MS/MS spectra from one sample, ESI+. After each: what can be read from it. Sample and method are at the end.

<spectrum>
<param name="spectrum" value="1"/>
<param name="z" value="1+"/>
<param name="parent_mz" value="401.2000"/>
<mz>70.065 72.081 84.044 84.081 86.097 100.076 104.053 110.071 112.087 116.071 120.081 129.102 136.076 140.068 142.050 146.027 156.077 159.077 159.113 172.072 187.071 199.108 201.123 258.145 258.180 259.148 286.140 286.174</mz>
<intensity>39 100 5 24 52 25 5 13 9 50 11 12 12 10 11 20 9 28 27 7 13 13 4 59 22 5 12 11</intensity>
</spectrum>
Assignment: Low-mass fragments fit 142.050 C6H8NO3+, 120.081 C8H10N+, 116.071 C5H10NO2+, 86.097 C5H12N+, 84.081 C5H10N+, 72.081 C4H10N+, 70.065 C4H8N+. Retention time: 111 s.

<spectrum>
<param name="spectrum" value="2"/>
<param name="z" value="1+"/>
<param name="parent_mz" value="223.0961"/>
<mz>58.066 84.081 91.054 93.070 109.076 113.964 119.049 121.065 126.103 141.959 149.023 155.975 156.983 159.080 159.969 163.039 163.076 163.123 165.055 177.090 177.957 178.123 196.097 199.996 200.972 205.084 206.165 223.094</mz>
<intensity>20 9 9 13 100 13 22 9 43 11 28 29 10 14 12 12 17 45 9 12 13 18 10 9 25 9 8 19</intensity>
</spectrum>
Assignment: Ion C12H15O4+, likely [M+H]+ of C12H14O4; structure open. Some main peaks are unassigned, so the spectrum may be mixed. Retention time: 112 s.

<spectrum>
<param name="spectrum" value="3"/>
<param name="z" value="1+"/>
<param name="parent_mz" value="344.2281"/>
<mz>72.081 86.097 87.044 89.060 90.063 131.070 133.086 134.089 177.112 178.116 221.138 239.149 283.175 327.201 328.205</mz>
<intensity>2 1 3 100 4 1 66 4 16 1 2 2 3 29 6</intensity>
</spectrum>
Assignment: [M+NH4]+ of C14H30O8; best candidate, uncertain: heptaethylene glycol, OCCOCCOCCOCCOCCOCCOCCO. Likely class: Organooxygen compounds. Retention time: 112 s.
Annotated peaks: m/z 89.060 C4H9O2+; m/z 133.086 C6H13O3+; m/z 177.112 C8H17O4+; m/z 327.201 C14H31O8+ (loss of NH3)
Chance of each structure for C14H30O8 [M+NH4]+: 0.70 heptaethylene glycol, OCCOCCOCCOCCOCCOCCOCCO; 0.30 something else

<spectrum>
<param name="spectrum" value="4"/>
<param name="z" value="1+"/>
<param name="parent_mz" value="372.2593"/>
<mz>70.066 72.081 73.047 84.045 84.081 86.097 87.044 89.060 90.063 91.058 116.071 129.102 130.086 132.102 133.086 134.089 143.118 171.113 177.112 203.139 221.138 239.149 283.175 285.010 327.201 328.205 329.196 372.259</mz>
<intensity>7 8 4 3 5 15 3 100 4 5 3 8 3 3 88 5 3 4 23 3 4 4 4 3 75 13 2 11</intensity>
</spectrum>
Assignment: Ion C16H38NO8+, likely [M+NH4]+ of C16H34O8; structure open. Likely class: Organooxygen compounds. Retention time: 112 s.
Annotated peaks: m/z 89.060 C4H9O2+; m/z 133.086 C6H13O3+; m/z 177.112 C8H17O4+; m/z 239.149 C10H23O6+; m/z 283.175 C12H27O7+ (loss of C4H11NO); m/z 327.201 C14H31O8+ (loss of C2H7N); m/z 372.259 C16H38NO8+ precursor
Chance of each structure for C16H34O8 [M+NH4]+: 0.30 CCOCCOCCOCCOCCOCCOCCOCCO; 0.05 CCC(O)COCCOCCOCCOCCOCCOCCO; 0.65 something else

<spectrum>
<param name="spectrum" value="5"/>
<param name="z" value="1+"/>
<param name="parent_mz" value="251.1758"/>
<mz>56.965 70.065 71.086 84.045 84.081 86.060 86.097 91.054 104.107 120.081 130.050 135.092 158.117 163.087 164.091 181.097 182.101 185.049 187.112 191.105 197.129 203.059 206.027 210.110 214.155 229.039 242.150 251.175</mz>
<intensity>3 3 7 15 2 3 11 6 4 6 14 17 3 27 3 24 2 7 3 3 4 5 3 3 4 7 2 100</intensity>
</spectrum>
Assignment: Ion C14H23N2O2+, likely [M+H]+ of C14H22N2O2; structure open. Retention time: 112 s.
Annotated peaks: m/z 70.065 C4H8N+; m/z 71.086 C5H11+; m/z 84.045 C4H6NO+; m/z 84.081 C5H10N+; m/z 86.060 C4H8NO+; m/z 86.097 C5H12N+; m/z 91.054 C7H7+; m/z 104.107 C5H14NO+; m/z 120.081 C8H10N+; m/z 135.092 C8H11N2+; m/z 158.117 C8H16NO2+ (loss of C6H7N); m/z 163.087 C9H11N2O+ (loss of C5H12O); m/z 181.097 C9H13N2O2+ (loss of C5H10); m/z 187.112 C13H15O+ (loss of CH8N2O); m/z 197.129 C10H17N2O2+ (loss of C4H6); m/z 251.175 C14H23N2O2+ precursor

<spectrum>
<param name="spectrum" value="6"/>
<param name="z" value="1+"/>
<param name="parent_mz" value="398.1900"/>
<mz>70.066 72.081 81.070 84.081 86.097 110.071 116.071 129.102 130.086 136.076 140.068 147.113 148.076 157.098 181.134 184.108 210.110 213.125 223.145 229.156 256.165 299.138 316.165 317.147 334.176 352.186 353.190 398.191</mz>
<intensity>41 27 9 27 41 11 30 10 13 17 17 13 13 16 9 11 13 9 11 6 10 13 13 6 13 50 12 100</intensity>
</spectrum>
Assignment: Ion formula probably C18H28N3O7+. Retention time: 113 s.
Annotated peaks: m/z 70.066 C4H8N+; m/z 72.081 C4H10N+; m/z 81.070 C6H9+; m/z 84.081 C5H10N+; m/z 86.097 C5H12N+; m/z 110.071 C5H8N3+; m/z 116.071 C5H10NO2+; m/z 129.102 C6H13N2O+; m/z 130.086 C6H12NO2+; m/z 136.076 C8H10NO+; m/z 147.113 C6H15N2O2+; m/z 148.076 C9H10NO+; m/z 157.098 C7H13N2O2+; m/z 181.134 C10H17N2O+; m/z 184.108 C8H14N3O2+; m/z 213.125 C10H17N2O3+; m/z 223.145 C12H19N2O2+; m/z 229.156 C11H21N2O3+; m/z 256.165 C12H22N3O3+; m/z 299.138 C17H19N2O3+ (loss of CH9NO4); m/z 316.165 C17H22N3O3+ (loss of CH6O4); m/z 317.147 C14H23NO7+•; m/z 334.176 C17H24N3O4+ (loss of CH2O2 + H2O); m/z 352.186 C17H26N3O5+ (loss of CH2O2); m/z 398.191 C18H28N3O7+ precursor

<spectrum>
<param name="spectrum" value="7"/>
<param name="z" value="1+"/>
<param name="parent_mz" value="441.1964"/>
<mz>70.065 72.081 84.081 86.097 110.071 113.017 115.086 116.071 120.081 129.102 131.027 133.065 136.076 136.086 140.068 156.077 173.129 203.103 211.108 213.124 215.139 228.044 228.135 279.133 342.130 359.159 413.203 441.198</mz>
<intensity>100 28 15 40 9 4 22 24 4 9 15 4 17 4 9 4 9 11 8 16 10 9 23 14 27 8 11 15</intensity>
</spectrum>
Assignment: Mass differences fit CO to 413.203. Low-mass fragments fit 116.071 C5H10NO2+, 115.086 C5H11N2O+, 86.097 C5H12N+, 84.081 C5H10N+, 72.081 C4H10N+, 70.065 C4H8N+. Retention time: 113 s.

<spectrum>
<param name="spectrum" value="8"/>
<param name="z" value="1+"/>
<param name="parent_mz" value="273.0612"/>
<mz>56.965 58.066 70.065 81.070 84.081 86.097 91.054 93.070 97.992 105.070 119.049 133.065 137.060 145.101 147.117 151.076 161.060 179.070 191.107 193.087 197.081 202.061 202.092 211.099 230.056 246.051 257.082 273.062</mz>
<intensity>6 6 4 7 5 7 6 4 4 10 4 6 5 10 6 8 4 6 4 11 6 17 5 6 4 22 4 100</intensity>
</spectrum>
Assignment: Ion formula probably C12H9N4O4+. This scan alone may not settle the call. Retention time: 114 s.

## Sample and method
Organism: Rattus norvegicus
MS platform: Q Exactive
Study design: Fecal metabolomics of male Sprague Dawley rats fed a control diet or a prebiotic diet (galactooligosaccharides and polydextrose) over several weeks. Samples were collected at two research sites, alongside environmental and blank controls.
Preparation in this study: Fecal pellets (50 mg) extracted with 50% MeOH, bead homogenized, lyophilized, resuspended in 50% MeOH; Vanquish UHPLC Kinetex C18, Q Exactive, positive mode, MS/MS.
Material: feces
Data set: ONR RatStudy
